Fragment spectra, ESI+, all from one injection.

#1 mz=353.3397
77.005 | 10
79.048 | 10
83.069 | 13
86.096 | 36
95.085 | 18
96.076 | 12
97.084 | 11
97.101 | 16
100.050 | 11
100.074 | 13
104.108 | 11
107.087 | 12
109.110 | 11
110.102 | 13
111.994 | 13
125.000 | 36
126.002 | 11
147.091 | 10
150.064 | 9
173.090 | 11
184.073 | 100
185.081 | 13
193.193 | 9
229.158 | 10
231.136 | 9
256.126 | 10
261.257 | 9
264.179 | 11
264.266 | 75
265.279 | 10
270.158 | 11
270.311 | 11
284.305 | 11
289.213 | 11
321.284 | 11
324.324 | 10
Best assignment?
Low-mass fragments fit 107.087 C8H11+, 100.050 C3H6N3O+, 97.101 C7H13+, 95.085 C7H11+, 86.096 C5H12N+. RT 9.8 min.

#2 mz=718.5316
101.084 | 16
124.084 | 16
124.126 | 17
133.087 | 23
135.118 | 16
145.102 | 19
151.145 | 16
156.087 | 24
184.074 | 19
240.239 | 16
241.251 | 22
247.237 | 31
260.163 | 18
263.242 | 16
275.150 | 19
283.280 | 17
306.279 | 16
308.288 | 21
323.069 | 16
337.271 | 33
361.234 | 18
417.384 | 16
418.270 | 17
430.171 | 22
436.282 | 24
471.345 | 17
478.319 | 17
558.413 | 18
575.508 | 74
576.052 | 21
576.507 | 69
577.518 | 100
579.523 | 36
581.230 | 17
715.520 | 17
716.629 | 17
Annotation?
Low-mass fragments fit 145.102 C11H13+, 135.118 C10H15+. RT 10.6 min.

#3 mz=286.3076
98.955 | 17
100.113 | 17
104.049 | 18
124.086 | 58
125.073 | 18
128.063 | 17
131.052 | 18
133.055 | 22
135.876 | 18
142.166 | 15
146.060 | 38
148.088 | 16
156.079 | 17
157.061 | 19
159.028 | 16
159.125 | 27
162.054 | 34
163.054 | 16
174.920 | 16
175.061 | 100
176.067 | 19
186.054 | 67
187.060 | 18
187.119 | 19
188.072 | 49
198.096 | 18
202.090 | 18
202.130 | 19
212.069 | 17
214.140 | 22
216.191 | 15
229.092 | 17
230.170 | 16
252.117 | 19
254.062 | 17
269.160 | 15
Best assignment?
No confident match or formula. RT 12.4 min.

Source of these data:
Source: Pseudomonas aeruginosa
MS platform: maXis
Strain: PACF09
Treatment: no bicarbonate (control)
Data set: Bicarbonate and Pseudomonas 3D
MassIVE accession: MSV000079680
